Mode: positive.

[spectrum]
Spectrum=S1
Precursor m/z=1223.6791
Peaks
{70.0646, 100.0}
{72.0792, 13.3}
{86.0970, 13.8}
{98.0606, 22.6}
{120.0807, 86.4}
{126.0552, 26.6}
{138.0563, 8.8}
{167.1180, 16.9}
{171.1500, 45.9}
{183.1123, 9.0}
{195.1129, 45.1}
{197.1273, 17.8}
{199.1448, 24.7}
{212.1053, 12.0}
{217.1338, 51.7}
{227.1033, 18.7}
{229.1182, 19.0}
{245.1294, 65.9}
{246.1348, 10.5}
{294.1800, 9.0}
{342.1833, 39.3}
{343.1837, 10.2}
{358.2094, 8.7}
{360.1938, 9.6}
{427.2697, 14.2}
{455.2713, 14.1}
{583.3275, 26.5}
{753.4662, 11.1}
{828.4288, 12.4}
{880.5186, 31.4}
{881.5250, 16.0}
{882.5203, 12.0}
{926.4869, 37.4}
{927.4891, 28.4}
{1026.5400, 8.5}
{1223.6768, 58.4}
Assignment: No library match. No confident formula. Fragments with one fitting formula: 171.1500 C9H19N2O+, 167.1180 C9H15N2O+, 126.0552 C6H8NO2+, 120.0807 C8H10N+, 98.0606 C5H8NO+, 86.0970 C5H12N+, 70.0646 C4H8N+. Often a marker: 120.0807 (phenylalanine immonium), 70.0646 (proline immonium); isomers are possible. Retention 10.5 min.

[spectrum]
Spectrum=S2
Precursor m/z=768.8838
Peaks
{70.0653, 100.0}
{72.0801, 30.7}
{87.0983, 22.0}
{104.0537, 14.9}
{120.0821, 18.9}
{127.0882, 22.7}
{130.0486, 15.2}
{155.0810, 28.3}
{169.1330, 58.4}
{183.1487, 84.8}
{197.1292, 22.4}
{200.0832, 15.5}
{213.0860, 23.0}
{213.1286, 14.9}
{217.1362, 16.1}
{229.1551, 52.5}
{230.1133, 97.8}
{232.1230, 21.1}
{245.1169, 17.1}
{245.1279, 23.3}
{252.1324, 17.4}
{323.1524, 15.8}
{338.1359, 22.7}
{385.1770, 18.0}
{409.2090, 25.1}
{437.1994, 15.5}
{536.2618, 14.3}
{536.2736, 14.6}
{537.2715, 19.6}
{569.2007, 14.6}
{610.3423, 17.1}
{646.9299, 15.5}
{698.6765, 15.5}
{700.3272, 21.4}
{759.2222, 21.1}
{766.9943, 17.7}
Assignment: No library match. No confident formula. Fragments with one fitting formula: 70.0653 C4H8N+. Often a marker: 70.0653 (proline immonium); isomers are possible. Retention 10.5 min.

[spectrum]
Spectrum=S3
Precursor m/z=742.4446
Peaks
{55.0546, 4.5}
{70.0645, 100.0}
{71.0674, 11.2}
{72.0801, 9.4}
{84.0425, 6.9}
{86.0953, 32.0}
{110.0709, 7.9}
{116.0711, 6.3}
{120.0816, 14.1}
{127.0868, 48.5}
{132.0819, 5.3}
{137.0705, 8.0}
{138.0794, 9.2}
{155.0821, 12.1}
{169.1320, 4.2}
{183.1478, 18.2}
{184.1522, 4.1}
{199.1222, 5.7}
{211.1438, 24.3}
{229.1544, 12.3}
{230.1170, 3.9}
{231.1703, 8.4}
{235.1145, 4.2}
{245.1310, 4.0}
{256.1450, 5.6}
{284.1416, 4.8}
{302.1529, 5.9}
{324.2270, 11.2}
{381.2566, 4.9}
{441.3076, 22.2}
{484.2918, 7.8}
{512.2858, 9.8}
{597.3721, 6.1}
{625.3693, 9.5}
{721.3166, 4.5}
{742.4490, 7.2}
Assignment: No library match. No confident formula. Fragments with one fitting formula: 155.0821 C7H11N2O2+, 127.0868 C6H11N2O+, 116.0711 C5H10NO2+, 110.0709 C5H8N3+, 70.0645 C4H8N+. Often a marker: 70.0645 (proline immonium); isomers are possible. Retention 10.5 min.

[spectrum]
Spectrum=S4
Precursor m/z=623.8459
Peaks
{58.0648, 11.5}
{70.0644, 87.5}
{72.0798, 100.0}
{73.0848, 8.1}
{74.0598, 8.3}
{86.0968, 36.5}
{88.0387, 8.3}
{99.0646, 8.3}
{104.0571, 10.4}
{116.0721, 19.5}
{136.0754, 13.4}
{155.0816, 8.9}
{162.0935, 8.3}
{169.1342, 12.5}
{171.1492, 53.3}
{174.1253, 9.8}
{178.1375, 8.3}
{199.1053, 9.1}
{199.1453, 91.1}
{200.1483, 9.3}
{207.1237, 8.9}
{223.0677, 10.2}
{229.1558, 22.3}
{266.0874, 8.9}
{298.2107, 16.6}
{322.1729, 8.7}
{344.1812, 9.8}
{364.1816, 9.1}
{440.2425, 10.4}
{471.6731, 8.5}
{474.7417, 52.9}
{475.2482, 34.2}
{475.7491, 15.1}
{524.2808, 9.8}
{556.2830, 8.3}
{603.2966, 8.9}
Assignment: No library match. No confident formula. Fragments with one fitting formula: 171.1492 C9H19N2O+, 169.1342 C9H17N2O+, 155.0816 C7H11N2O2+, 88.0387 C3H6NO2+, 86.0968 C5H12N+, 74.0598 C3H8NO+, 58.0648 C3H8N+. Often a marker: 86.0968 (leucine or isoleucine immonium); isomers are possible. Retention 10.5 min.

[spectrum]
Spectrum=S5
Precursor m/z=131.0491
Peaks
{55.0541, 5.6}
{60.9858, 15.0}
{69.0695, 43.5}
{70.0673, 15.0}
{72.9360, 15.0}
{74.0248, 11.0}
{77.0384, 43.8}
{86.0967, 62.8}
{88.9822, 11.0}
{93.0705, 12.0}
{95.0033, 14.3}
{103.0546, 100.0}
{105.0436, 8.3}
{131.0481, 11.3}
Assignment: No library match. No confident formula. Mass differences fit CO to 103.0546. Fragments with one fitting formula: 103.0546 C8H7+, 77.0384 C6H5+, 69.0695 C5H9+, 55.0541 C4H7+. Retention 10.5 min.

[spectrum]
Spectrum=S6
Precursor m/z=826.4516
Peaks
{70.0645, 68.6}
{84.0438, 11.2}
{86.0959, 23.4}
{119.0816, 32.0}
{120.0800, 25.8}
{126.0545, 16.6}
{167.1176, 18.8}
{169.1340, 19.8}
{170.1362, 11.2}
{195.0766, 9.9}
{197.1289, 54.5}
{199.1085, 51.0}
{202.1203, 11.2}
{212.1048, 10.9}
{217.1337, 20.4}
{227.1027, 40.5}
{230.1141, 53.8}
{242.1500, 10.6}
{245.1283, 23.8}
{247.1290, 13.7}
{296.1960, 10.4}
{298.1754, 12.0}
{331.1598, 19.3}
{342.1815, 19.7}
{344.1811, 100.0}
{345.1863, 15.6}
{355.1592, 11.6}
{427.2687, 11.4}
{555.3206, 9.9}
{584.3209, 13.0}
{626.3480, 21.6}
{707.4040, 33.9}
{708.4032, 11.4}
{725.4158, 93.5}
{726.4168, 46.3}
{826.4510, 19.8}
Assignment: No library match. No confident formula. Fragments with one fitting formula: 169.1340 C9H17N2O+, 119.0816 C4H11N2O2+, 86.0959 C5H12N+, 84.0438 C4H6NO+, 70.0645 C4H8N+. Often a marker: 86.0959 (leucine or isoleucine immonium), 70.0645 (proline immonium); isomers are possible. Retention 10.5 min.

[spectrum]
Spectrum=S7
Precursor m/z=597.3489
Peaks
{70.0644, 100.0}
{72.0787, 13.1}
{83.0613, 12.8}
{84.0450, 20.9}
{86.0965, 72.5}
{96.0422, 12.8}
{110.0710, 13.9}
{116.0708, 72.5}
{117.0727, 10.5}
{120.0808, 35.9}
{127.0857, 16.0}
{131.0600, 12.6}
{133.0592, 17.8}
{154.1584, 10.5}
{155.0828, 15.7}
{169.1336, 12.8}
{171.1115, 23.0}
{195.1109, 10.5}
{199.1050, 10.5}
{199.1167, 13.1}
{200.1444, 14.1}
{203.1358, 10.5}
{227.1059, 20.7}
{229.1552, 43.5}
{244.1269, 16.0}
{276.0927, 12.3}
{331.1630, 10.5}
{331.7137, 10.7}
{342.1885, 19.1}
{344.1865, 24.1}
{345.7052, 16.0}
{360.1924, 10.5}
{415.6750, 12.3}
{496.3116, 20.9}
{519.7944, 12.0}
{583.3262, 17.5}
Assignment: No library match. No confident formula. Fragments with one fitting formula: 169.1336 C9H17N2O+, 131.0600 C8H7N2+, 120.0808 C8H10N+, 116.0708 C5H10NO2+, 110.0710 C5H8N3+, 86.0965 C5H12N+, 84.0450 C4H6NO+. Often a marker: 120.0808 (phenylalanine immonium), 86.0965 (leucine or isoleucine immonium), 84.0450 (glutamate or glutamine fragment); isomers are possible. Retention 10.5 min.

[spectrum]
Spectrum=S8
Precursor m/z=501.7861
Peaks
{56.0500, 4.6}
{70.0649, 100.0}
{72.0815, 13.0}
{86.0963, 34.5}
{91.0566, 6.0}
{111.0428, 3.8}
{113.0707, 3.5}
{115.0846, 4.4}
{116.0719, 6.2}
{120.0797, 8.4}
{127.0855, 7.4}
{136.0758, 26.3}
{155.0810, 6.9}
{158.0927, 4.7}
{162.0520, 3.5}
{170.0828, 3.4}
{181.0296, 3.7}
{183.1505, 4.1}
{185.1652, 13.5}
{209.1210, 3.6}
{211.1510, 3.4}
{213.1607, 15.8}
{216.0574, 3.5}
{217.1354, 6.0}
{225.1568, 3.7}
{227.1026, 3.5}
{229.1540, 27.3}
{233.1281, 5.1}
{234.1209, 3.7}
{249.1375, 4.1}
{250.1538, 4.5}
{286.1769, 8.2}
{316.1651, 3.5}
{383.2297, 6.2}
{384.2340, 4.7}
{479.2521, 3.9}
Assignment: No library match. No confident formula. Fragments with one fitting formula: 136.0758 C8H10NO+, 86.0963 C5H12N+, 72.0815 C4H10N+, 70.0649 C4H8N+. Often a marker: 136.0758 (tyrosine immonium), 86.0963 (leucine or isoleucine immonium), 70.0649 (proline immonium); isomers are possible. Retention 10.5 min.

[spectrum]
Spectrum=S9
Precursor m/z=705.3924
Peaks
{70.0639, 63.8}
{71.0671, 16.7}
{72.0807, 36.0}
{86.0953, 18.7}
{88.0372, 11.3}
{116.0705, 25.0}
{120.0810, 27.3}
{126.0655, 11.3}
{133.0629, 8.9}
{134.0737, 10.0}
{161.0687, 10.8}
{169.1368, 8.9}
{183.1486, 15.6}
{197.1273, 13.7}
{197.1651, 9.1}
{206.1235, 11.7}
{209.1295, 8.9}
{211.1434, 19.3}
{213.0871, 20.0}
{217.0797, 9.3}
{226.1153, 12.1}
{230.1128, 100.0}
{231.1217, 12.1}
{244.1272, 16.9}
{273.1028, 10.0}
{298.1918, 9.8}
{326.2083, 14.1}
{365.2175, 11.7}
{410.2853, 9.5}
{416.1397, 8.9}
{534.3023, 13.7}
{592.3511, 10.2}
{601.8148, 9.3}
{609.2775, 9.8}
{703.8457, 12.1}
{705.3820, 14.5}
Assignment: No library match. No confident formula. Fragments with one fitting formula: 120.0810 C8H10N+, 116.0705 C5H10NO2+, 72.0807 C4H10N+. Often a marker: 120.0810 (phenylalanine immonium); isomers are possible. Retention 10.5 min.

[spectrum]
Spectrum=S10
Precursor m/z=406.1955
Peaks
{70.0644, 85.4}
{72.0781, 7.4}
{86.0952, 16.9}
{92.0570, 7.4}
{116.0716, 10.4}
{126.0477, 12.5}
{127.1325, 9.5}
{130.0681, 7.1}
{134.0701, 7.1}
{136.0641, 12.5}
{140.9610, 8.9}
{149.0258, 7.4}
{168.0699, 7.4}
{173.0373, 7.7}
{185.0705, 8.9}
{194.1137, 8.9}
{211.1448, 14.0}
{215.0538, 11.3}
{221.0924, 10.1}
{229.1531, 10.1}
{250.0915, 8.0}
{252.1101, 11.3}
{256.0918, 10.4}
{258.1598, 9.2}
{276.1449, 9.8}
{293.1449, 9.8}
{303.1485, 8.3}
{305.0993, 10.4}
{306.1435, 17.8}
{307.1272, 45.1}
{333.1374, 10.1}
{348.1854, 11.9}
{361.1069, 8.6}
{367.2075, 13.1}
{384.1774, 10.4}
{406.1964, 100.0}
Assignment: Ion C18H29N3NaO6+, likely [M+Na]+ of C18H29N3O6; structure open. Another ion of the same compound would help confirm this. Retention 10.5 min.
Fragment ions: 70.0644: C4H8N+; 116.0716: C5H10NO2+; 136.0641: C7H8N2O+•; 185.0705: C11H9N2O+; 194.1137: C6H16N3O4+; 211.1448: C11H19N2O2+; 215.0538: C7H9N3O5+•; 221.0924: C11H13N2O3+; 229.1531: C9H22N2NaO3+; 252.1101: C12H16N2O4+•; 258.1598: C15H20N3O+; 276.1449: C12H22NO6+; 305.0993: C14H18NaO6+; 306.1435: C13H21N3NaO4+; 307.1272: C13H20N2NaO5+ loss of C5H9NO; 406.1964: C18H29N3NaO6+ precursor

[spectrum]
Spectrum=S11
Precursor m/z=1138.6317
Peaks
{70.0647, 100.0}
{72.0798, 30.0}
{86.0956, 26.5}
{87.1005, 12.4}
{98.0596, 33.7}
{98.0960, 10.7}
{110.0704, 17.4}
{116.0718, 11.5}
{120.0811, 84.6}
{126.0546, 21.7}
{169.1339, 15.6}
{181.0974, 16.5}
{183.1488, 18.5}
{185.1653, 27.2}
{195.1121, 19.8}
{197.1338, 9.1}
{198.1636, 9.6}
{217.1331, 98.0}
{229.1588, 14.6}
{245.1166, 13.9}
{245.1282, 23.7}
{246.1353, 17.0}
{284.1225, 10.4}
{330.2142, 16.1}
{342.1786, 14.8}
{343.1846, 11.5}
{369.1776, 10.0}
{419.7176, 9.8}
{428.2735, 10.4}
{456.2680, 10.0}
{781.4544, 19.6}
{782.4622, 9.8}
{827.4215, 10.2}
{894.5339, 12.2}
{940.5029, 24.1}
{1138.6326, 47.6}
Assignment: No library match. No confident formula. Fragments with one fitting formula: 169.1339 C9H17N2O+, 120.0811 C8H10N+, 98.0960 C6H12N+, 70.0647 C4H8N+. Often a marker: 120.0811 (phenylalanine immonium), 70.0647 (proline immonium); isomers are possible. Retention 10.4 min.

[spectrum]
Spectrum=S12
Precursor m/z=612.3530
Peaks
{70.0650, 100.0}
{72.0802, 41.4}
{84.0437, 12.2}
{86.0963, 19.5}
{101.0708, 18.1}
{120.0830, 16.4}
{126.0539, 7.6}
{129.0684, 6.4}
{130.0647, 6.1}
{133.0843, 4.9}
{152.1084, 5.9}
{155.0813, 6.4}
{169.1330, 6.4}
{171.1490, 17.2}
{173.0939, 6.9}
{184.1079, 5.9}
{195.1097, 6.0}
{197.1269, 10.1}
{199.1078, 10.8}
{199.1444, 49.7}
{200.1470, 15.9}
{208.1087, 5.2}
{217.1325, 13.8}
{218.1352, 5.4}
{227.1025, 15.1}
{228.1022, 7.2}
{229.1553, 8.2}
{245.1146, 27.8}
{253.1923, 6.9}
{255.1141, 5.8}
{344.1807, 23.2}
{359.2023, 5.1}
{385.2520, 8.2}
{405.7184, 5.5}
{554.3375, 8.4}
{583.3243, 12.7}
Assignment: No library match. No confident formula. Fragments with one fitting formula: 130.0647 C9H8N+, 101.0708 C4H9N2O+, 86.0963 C5H12N+, 72.0802 C4H10N+, 70.0650 C4H8N+. Often a marker: 86.0963 (leucine or isoleucine immonium), 70.0650 (proline immonium); isomers are possible. Retention 10.5 min.

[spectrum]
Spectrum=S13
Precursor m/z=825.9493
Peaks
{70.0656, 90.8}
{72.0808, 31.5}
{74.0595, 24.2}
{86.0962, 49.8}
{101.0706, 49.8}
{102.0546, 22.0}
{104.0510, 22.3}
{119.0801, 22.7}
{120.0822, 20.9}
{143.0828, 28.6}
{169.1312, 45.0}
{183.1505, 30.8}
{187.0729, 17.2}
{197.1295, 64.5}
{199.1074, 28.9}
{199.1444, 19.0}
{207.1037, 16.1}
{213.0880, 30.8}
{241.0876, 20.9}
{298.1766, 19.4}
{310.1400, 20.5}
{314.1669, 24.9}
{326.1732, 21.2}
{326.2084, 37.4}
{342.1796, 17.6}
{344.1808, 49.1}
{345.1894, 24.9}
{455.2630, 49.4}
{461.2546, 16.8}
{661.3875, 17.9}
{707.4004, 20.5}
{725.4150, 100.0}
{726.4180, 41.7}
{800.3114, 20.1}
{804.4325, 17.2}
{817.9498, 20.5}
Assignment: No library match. No confident formula. Fragments with one fitting formula: 102.0546 C4H8NO2+, 101.0706 C4H9N2O+, 86.0962 C5H12N+, 74.0595 C3H8NO+, 72.0808 C4H10N+, 70.0656 C4H8N+. Often a marker: 86.0962 (leucine or isoleucine immonium), 70.0656 (proline immonium); isomers are possible. Retention 10.5 min.

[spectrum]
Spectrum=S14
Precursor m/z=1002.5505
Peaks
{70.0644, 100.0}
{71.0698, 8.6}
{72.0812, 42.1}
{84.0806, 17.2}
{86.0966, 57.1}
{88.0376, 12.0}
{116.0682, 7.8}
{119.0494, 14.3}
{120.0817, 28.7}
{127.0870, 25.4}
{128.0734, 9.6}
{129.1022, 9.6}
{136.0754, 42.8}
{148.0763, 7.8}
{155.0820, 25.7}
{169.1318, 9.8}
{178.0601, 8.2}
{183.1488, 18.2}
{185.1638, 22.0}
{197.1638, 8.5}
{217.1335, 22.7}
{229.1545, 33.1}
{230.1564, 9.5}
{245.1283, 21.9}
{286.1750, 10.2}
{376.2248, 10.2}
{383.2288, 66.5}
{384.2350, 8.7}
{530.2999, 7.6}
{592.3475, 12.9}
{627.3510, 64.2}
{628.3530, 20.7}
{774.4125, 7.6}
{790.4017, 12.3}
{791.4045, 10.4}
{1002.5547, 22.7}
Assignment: Ion formula probably C49H72N13O10+. Retention 10.5 min.
Fragment ions: 70.0644: C4H8N+; 72.0812: C4H10N+; 84.0806: C5H10N+; 86.0966: C5H12N+; 119.0494: C8H7O+; 120.0817: C8H10N+; 127.0870: C6H11N2O+; 129.1022: C6H13N2O+; 136.0754: C8H10NO+; 148.0763: C9H10NO+; 155.0820: C7H11N2O2+; 183.1488: C10H19N2O+; 217.1335: C13H17N2O+; 229.1545: C11H21N2O3+; 245.1283: C14H17N2O2+; 286.1750: C11H22N6O3+•; 1002.5547: C49H72N13O10+ precursor

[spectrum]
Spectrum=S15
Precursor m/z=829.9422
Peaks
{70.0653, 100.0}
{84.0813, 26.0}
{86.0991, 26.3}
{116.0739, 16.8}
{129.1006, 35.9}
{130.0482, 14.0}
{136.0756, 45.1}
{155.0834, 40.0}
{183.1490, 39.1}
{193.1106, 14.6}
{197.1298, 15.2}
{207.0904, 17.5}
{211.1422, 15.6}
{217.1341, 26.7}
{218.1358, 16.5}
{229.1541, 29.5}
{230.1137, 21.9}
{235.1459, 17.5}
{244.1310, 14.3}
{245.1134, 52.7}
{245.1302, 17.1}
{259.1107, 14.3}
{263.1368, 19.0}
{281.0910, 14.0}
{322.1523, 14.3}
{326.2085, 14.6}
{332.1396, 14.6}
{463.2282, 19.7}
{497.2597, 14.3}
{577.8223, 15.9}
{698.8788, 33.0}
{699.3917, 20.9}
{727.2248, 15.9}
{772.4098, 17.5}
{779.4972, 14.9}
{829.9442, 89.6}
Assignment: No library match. No confident formula. Fragments with one fitting formula: 136.0756 C8H10NO+, 84.0813 C5H10N+, 70.0653 C4H8N+. Often a marker: 136.0756 (tyrosine immonium), 84.0813 (lysine or pipecolate immonium), 70.0653 (proline immonium); isomers are possible. Retention 10.5 min.

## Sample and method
Organism: Pseudomonas aeruginosa
Mass spectrometer: timsTOF Pro
Strain: isolate CH2690
Extract: methanol
Material: bacterial cell pellet
Method: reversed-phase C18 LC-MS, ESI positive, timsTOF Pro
Medium: LB medium
Time: grown to OD600 about 2
Dataset: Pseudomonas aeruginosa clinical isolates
Tags: Pseudomonas aeruginosa
Accession: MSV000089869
